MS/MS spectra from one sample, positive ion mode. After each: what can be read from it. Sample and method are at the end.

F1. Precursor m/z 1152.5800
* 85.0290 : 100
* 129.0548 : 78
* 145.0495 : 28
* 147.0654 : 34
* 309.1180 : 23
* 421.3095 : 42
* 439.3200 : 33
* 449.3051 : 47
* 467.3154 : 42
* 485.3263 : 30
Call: Tentatively CC1OC(OC2C(OC3C(OC4C(O)CC5(C)C(CCC6(C)C5CC=C5C7CC(C)(C)CCC7(C(=O)OC7OC(CO)C(O)C(O)C7O)CCC56C)C4(C)C(=O)O)OC(CO)C(O)C3O)OC(CO)C(O)C2O)C(O)C(O)C1O or a related isomer (C54H86O25, [M+NH4]+). Class: Prenol lipids. (p = 0.52). It comes off at 5.0 min.
Peaks:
485.3263 C30H45O5+
467.3154 C30H43O4+
449.3051 C30H41O3+
439.3200 C29H43O3+
421.3095 C29H41O2+
309.1180 C12H21O9+
147.0654 C6H11O4+
145.0495 C6H9O4+
129.0548 C6H9O3+
85.0290 C4H5O2+

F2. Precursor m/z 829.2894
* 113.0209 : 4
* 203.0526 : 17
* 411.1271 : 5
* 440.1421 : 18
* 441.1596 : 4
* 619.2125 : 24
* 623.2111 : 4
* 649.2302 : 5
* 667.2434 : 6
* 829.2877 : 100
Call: C39H50NaO18+; most likely C39H50O18 as [M+Na]+. No structure assigned. Class: Lignan glycosides. (p = 0.93). It comes off at 5.0 min.
Peaks:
829.2877 C39H50NaO18+ (precursor)
623.2111 C31H36NaO12+
440.1421 C31H20O3+•
411.1271 C17H24NaO10+
203.0526 C6H12NaO6+
113.0209 C3H6NaO3+
Chance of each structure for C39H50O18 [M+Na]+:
0.12 COc1cc(C(OC2OC(CO)C(O)C(O)C2O)C(CO)Oc2c(OC)cc(C3OCC4C(c5cc(OC)c(O)c(OC)c5)OCC34)cc2OC)cc(OC)c1O (in silico)
0.88 none of these

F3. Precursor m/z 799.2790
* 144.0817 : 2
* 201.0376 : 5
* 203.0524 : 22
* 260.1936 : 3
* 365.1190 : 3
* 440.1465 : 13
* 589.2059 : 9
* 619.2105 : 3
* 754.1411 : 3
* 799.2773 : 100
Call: Tentative composition C38H48NaO17+. A better scan would help confirm this. (p = 0.69). It comes off at 5.1 min.
Peaks:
799.2773 C38H48NaO17+ (precursor)
589.2059 C31H34NaO10+
365.1190 C25H17O3+
203.0524 C6H12NaO6+
201.0376 C6H10NaO6+

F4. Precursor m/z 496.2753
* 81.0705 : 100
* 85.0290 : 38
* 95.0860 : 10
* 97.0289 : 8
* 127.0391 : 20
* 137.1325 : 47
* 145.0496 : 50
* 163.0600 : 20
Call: Tentatively Jasminoside N, CC(C)=CCCC(C)=CCOC1OC(COC2OC(CO)C(O)C(O)C2O)C(O)C(O)C1O or a related isomer (C22H38O11, [M+NH4]+). Class: Prenol lipids. (p = 0.51). It comes off at 5.1 min.
Peaks:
163.0600 C6H11O5+
145.0496 C6H9O4+
137.1325 C10H17+
127.0391 C6H7O3+
97.0289 C5H5O2+
95.0860 C7H11+
85.0290 C4H5O2+
81.0705 C6H9+
Chance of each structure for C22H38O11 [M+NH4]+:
0.12 Jasminoside N, CC(C)=CCCC(C)=CCOC1OC(COC2OC(CO)C(O)C(O)C2O)C(O)C(O)C1O
0.09 C=CC(C)(CCC=C(C)C)OC1OC(CO)C(OC2OC(CO)C(O)C(O)C2O)C(O)C1O
0.06 CC(C)=CCCC(C)=CCOC1OC(CO)C(OC2OC(CO)C(O)C(O)C2O)C(O)C1O
0.03 C=CC(C)(CCC=C(C)C)OC1OC(COC2OC(CO)C(O)C(O)C2O)C(O)C(O)C1O (in silico)
0.70 none of these

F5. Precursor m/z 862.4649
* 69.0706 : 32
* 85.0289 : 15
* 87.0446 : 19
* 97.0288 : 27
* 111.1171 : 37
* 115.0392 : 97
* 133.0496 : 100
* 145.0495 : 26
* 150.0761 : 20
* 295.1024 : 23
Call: Tentative composition C38H72NO20+. (p = 0.54). It comes off at 5.1 min.
Peaks:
295.1024 C11H19O9+
150.0761 C5H12NO4+
145.0495 C6H9O4+
133.0496 C5H9O4+
115.0392 C5H7O3+
111.1171 C8H15+
97.0288 C5H5O2+
87.0446 C4H7O2+
85.0289 C4H5O2+
69.0706 C5H9+

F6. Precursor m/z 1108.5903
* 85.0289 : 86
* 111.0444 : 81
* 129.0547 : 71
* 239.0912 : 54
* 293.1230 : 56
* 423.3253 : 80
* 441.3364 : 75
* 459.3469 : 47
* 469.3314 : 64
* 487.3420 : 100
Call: [M+NH4]+ of C53H86O23; probably CC1OC(OC2C(OC(=O)C34CCC(C)(C)CC3C3=CCC5C6(C)CC(O)C(OC7OC(CO)C(O)C(O)C7O)C(C)(CO)C6CCC5(C)C3(C)CC4)OC(CO)C(O)C2O)C(O)C(O)C1OC1OCC(O)C(O)C1O or a near isomer. Class: Prenol lipids. (p = 0.82). It comes off at 5.2 min.
Peaks:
487.3420 C30H47O5+
469.3314 C30H45O4+
459.3469 C29H47O4+
441.3364 C29H45O3+
423.3253 C29H43O2+
293.1230 C12H21O8+
239.0912 C12H15O5+
129.0547 C6H9O3+
111.0444 C6H7O2+
85.0289 C4H5O2+
Chance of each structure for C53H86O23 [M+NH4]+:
0.21 CC1OC(OC(=O)C23CCC(C)(C)CC2C2=CCC4C5(C)CC(O)C(OC6OC(CO)C(O)C(O)C6O)C(C)(CO)C5CCC4(C)C2(C)CC3O)C(OC2OC(C)C(OC3OCC(O)C(O)C3O)C(O)C2O)C(O)C1O
0.08 CC1OC(OC2C(OC(=O)C34CCC(C)(C)CC3C3=CCC5C6(C)CC(O)C(OC7OC(CO)C(O)C(O)C7O)C(C)(CO)C6CCC5(C)C3(C)CC4)OC(CO)C(O)C2O)C(O)C(O)C1OC1OCC(O)C(O)C1O
0.04 CC1OC(OC(=O)C23CCC(C)(C)CC2C2=CCC4C5(C)CC(O)C(OC6OC(CO)C(O)C(O)C6O)C(C)(CO)C5C(O)CC4(C)C2(C)CC3)C(OC2OC(C)C(OC3OCC(O)C(O)C3O)C(O)C2O)C(O)C1O
0.67 none of these

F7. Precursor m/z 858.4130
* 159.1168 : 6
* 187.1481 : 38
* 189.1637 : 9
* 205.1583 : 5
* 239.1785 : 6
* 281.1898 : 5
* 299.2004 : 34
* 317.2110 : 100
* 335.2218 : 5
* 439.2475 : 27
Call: Tentative composition C41H64NO18+. (p = 0.61). It comes off at 5.2 min.
Peaks:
439.2475 C27H35O5+
335.2218 C20H31O4+
317.2110 C20H29O3+
299.2004 C20H27O2+
281.1898 C20H25O+
205.1583 C14H21O+
189.1637 C14H21+
187.1481 C14H19+
159.1168 C12H15+

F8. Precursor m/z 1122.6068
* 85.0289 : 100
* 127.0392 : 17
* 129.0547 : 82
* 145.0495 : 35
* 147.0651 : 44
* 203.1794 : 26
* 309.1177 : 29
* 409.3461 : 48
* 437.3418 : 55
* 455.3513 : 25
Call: Tentatively CC1OC(OC2C(CO)OC(OC3CCC4(C)C(CCC5(C)C4CC=C4C6CC(C)(C)CCC6(C(=O)OC6OC(COC7OC(CO)C(O)C(O)C7O)C(O)C(O)C6O)CCC45C)C3(C)CO)C(O)C2O)C(O)C(O)C1O or a related isomer (C54H88O23, [M+NH4]+). Class: Prenol lipids. (p = 0.51). It comes off at 5.3 min.
Peaks:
455.3513 C30H47O3+
437.3418 C30H45O2+
409.3461 C29H45O+
309.1177 C12H21O9+
203.1794 C15H23+
147.0651 C6H11O4+
145.0495 C6H9O4+
129.0547 C6H9O3+
127.0392 C6H7O3+
85.0289 C4H5O2+

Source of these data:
Source: Holmskioldia sanguinea
MS platform: Orbitrap Fusion
Study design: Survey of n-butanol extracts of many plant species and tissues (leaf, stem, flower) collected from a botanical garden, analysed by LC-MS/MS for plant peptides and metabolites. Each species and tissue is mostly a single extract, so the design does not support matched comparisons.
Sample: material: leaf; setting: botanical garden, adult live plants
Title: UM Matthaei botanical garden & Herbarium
